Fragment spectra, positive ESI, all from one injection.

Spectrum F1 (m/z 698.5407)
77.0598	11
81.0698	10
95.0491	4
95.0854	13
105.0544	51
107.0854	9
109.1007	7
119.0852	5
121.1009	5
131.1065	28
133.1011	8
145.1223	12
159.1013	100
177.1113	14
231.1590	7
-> Best ion formula, uncertain: C36H76NO11+. Another ion of the same compound would help confirm this. Elutes at 11.4 min.
Assigned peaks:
77.0598 C3H9O2+
81.0698 C6H9+
95.0491 C6H7O+
95.0854 C7H11+
105.0544 C4H9O3+
107.0854 C8H11+
109.1007 C8H13+
119.0852 C9H11+
131.1065 C7H15O2+
145.1223 C8H17O2+
159.1013 C8H15O3+
177.1113 C8H17O4+
231.1590 C12H23O4+

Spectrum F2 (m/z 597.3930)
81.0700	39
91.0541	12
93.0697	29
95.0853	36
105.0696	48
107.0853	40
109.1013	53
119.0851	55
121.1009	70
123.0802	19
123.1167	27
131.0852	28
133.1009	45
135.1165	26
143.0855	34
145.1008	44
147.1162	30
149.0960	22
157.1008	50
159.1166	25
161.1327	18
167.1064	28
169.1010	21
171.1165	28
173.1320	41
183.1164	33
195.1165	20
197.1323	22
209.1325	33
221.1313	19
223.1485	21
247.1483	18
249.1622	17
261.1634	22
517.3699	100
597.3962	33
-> Composition C40H53O4+; not identified further. Elutes at 11.5 min.
Assigned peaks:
81.0700 C6H9+
91.0541 C7H7+
93.0697 C7H9+
95.0853 C7H11+
105.0696 C8H9+
107.0853 C8H11+
109.1013 C8H13+
119.0851 C9H11+
123.0802 C8H11O+
123.1167 C9H15+
131.0852 C10H11+
135.1165 C10H15+
143.0855 C11H11+
149.0960 C10H13O+
157.1008 C12H13+
161.1327 C12H17+
167.1064 C10H15O2+
169.1010 C13H13+
171.1165 C13H15+
173.1320 C13H17+
183.1164 C14H15+
195.1165 C15H15+
197.1323 C15H17+
209.1325 C16H17+
221.1313 C17H17+
223.1485 C17H19+
247.1483 C19H19+
261.1634 C20H21+
597.3962 C40H53O4+ precursor

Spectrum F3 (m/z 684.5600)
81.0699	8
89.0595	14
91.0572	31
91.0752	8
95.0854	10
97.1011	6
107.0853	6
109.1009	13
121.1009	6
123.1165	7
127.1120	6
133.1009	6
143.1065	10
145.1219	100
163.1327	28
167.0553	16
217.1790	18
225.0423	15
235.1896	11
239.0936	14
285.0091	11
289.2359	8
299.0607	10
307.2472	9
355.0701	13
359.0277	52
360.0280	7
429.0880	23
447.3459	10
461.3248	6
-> Low-mass fragments fit 163.1327 C8H19O3+, 145.1219 C8H17O2+, 143.1065 C8H15O2+, 123.1165 C9H15+, 109.1009 C8H13+, 107.0853 C8H11+, 97.1011 C7H13+, 95.0854 C7H11+, 91.0752 C4H11O2+, 89.0595 C4H9O2+, 81.0699 C6H9+. Elutes at 11.6 min.

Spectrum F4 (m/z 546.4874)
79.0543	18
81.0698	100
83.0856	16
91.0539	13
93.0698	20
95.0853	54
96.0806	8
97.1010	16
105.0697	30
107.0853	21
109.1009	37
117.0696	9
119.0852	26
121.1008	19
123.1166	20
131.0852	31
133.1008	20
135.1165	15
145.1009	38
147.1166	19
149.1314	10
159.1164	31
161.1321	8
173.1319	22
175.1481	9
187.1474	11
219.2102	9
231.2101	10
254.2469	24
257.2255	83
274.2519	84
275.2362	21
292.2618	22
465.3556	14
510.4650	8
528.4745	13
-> Composition C35H64NO3+; not identified further. Elutes at 11.7 min.
Assigned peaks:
79.0543 C6H7+
81.0698 C6H9+
83.0856 C6H11+
91.0539 C7H7+
93.0698 C7H9+
95.0853 C7H11+
96.0806 C6H10N+
97.1010 C7H13+
105.0697 C8H9+
107.0853 C8H11+
109.1009 C8H13+
117.0696 C9H9+
119.0852 C9H11+
123.1166 C9H15+
131.0852 C10H11+
135.1165 C10H15+
149.1314 C11H17+
161.1321 C12H17+
173.1319 C13H17+
175.1481 C13H19+
187.1474 C14H19+
219.2102 C16H27+
231.2101 C17H27+
254.2469 C16H32NO+
257.2255 C19H29+
274.2519 C19H32N+
275.2362 C19H31O+
510.4650 C35H60NO+ (loss of 2 H2O)

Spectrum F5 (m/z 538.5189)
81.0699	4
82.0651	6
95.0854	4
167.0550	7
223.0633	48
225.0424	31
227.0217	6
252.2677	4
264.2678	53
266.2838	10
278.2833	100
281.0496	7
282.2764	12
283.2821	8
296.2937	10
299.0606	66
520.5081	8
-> C34H68NO3+; most likely C34H67NO3 as [M+H]+. No structure assigned. Elutes at 11.8 min.

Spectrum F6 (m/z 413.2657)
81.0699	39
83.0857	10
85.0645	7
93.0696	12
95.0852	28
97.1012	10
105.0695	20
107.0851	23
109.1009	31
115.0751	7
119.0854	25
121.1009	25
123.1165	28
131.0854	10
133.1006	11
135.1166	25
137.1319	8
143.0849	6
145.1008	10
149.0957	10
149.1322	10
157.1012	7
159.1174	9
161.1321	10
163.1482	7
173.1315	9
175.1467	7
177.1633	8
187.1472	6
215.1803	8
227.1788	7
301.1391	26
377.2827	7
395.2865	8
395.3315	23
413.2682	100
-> Low-mass fragments fit 163.1482 C12H19+, 161.1321 C12H17+, 157.1012 C12H13+, 149.1322 C11H17+, 149.0957 C10H13O+, 143.0849 C11H11+, 137.1319 C10H17+, 135.1166 C10H15+, 131.0854 C10H11+, 123.1165 C9H15+, 119.0854 C9H11+, 115.0751 C6H11O2+, 109.1009 C8H13+, 107.0851 C8H11+, 105.0695 C8H9+, 97.1012 C7H13+, 95.0852 C7H11+, 93.0696 C7H9+, 85.0645 C5H9O+, 83.0857 C6H11+, 81.0699 C6H9+. Formula candidates: C19H42O7P+ 0.23; C24H38NaO4+ 0.09. Elutes at 11.8 min.

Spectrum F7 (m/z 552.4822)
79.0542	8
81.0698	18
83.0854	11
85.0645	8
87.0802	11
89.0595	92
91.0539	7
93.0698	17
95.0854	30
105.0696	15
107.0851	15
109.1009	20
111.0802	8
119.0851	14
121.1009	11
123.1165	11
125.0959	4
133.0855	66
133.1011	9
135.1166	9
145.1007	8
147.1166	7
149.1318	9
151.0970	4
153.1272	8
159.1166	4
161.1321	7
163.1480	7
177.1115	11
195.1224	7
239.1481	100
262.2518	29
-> Best ion formula, uncertain: C30H66NO7+. Elutes at 11.8 min.
Assigned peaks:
79.0542 C6H7+
81.0698 C6H9+
83.0854 C6H11+
85.0645 C5H9O+
87.0802 C5H11O+
91.0539 C7H7+
93.0698 C7H9+
95.0854 C7H11+
105.0696 C8H9+
107.0851 C8H11+
109.1009 C8H13+
111.0802 C7H11O+
119.0851 C9H11+
123.1165 C9H15+
125.0959 C8H13O+
135.1166 C10H15+
149.1318 C11H17+
151.0970 C6H15O4+
153.1272 C10H17O+
161.1321 C12H17+
163.1480 C12H19+
195.1224 C8H19O5+
239.1481 C10H23O6+
262.2518 C18H32N+

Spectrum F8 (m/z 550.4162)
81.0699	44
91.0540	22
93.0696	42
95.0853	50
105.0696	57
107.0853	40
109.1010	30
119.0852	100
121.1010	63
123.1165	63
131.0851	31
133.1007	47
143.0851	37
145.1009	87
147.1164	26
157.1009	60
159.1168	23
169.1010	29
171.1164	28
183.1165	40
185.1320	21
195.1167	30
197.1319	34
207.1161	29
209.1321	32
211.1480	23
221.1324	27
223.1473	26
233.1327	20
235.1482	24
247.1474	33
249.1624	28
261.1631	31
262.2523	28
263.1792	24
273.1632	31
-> Low-mass fragments fit 171.1164 C13H15+, 169.1010 C13H13+, 157.1009 C12H13+, 143.0851 C11H11+, 131.0851 C10H11+, 123.1165 C9H15+, 119.0852 C9H11+, 109.1010 C8H13+, 107.0853 C8H11+, 105.0696 C8H9+, 95.0853 C7H11+, 93.0696 C7H9+, 91.0540 C7H7+, 81.0699 C6H9+. Possible markers: 91.0540 (benzyl or tropylium). Elutes at 11.9 min.

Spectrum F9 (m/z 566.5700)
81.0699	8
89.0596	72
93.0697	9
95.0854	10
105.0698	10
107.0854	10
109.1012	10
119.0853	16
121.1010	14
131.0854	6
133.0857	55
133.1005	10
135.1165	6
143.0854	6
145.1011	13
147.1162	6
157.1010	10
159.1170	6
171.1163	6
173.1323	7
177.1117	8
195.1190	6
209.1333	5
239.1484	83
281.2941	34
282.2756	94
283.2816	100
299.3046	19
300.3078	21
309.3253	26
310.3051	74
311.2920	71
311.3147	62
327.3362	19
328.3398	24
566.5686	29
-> Composition C36H73N2O2+; not identified further. What was isolated is the M+1 isotope of that ion. Elutes at 11.9 min.

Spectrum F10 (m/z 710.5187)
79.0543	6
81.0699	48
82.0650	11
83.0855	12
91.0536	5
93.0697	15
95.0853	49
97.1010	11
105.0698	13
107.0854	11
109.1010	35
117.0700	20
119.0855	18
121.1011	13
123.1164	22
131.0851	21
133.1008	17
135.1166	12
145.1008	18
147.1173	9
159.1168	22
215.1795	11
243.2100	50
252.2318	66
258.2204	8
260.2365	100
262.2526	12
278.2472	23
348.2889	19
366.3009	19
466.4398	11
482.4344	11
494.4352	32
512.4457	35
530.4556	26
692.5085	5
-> A weak lead: HexCer 34:4;O3, C40H71NO9, [M+H]+. Elutes at 11.9 min.
Assigned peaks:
79.0543 C6H7+
81.0699 C6H9+
82.0650 C5H8N+
83.0855 C6H11+
91.0536 C7H7+
93.0697 C7H9+
95.0853 C7H11+
97.1010 C7H13+
105.0698 C8H9+
107.0854 C8H11+
109.1010 C8H13+
117.0700 C9H9+
119.0855 C9H11+
123.1164 C9H15+
131.0851 C10H11+
135.1166 C10H15+
215.1795 C16H23+
243.2100 C18H27+
252.2318 C16H30NO+
258.2204 C18H28N+
260.2365 C18H30N+
262.2526 C18H32N+
278.2472 C18H32NO+
348.2889 C22H38NO2+
466.4398 C33H56N+
482.4344 C33H56NO+
512.4457 C34H58NO2+
530.4556 C34H60NO3+
692.5085 C40H70NO8+ (loss of H2O)

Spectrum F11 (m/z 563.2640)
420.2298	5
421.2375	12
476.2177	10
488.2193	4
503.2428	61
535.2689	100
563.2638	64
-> Best ion formula, uncertain: C34H35N4O4+. Class: Tetrapyrroles and derivatives. Elutes at 12.0 min.
Assigned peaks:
503.2428 C32H31N4O2+ (loss of C2H4O2)
535.2689 C33H35N4O3+ (loss of CO)
563.2638 C34H35N4O4+ precursor
Candidates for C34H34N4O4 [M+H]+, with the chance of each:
C=CC1=C(C)c2cc3[nH]c(cc4nc(cc5[nH]c(cc1n2)c(C)c5CCC(=O)O)C(CCOC=O)=C4C)c(C)c3C=C, p=0.20
other, p=0.80

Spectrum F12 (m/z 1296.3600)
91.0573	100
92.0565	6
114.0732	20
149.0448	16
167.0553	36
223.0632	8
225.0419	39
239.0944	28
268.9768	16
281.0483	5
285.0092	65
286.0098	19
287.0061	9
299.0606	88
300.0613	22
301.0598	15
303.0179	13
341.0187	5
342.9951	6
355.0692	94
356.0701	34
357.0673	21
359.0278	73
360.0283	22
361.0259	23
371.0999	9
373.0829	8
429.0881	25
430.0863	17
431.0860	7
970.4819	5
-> Reads as siloxane background ion. Elutes at 12.0 min.

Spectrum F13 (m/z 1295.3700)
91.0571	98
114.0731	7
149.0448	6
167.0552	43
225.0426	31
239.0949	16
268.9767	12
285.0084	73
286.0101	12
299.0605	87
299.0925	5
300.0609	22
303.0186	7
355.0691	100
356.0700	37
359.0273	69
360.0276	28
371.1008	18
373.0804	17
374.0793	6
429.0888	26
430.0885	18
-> Reads as siloxane background ion. Elutes at 12.0 min.

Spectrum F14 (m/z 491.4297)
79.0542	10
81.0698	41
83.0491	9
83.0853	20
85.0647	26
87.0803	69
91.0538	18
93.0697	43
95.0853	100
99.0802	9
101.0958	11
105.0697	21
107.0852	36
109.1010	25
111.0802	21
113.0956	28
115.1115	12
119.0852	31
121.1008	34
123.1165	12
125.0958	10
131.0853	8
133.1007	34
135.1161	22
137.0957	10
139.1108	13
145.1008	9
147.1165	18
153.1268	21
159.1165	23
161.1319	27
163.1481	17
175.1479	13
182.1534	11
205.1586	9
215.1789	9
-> Formula candidates: C28H59O6+ 0.76. Top candidate: [M+H]+ of C28H58O6. Under C28H59O6+: main product ions: 215.1789 C16H23+, 205.1586 C14H21O+, 175.1479 C13H19+, 163.1481 C12H19+, 161.1319 C12H17+, 153.1268 C10H17O+, 139.1108 C9H15O+, 137.0957 C9H13O+, 135.1161 C10H15+, 131.0853 C10H11+, 125.0958 C8H13O+, 123.1165 C9H15+, 119.0852 C9H11+, 115.1115 C7H15O+, 113.0956 C7H13O+, 111.0802 C7H11O+, 109.1010 C8H13+, 107.0852 C8H11+, 105.0697 C8H9+, 101.0958 C6H13O+, 99.0802 C6H11O+, 95.0853 C7H11+, 93.0697 C7H9+, 91.0538 C7H7+, 87.0803 C5H11O+, 85.0647 C5H9O+, 83.0853 C6H11+, 83.0491 C5H7O+, 81.0698 C6H9+, 79.0542 C6H7+. Elutes at 12.1 min.

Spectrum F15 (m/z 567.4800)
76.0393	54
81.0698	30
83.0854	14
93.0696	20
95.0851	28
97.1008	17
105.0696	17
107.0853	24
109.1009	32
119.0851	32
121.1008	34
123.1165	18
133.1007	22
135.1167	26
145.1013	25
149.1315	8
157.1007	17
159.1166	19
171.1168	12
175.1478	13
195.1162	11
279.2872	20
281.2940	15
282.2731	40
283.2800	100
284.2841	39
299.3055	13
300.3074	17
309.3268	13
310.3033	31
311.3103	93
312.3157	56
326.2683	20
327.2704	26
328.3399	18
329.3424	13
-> Low-mass fragments fit 171.1168 C13H15+, 157.1007 C12H13+, 135.1167 C10H15+, 123.1165 C9H15+, 119.0851 C9H11+, 109.1009 C8H13+, 107.0853 C8H11+, 105.0696 C8H9+, 97.1008 C7H13+, 95.0851 C7H11+, 93.0696 C7H9+, 83.0854 C6H11+, 81.0698 C6H9+, 76.0393 C2H6NO2+. Elutes at 12.2 min.

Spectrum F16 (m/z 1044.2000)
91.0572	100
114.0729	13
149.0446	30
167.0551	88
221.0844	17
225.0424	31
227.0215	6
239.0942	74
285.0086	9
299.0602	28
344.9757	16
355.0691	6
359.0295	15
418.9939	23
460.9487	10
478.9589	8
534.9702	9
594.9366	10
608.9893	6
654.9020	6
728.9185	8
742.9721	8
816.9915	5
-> Reads as siloxane background ion. Elutes at 12.2 min.
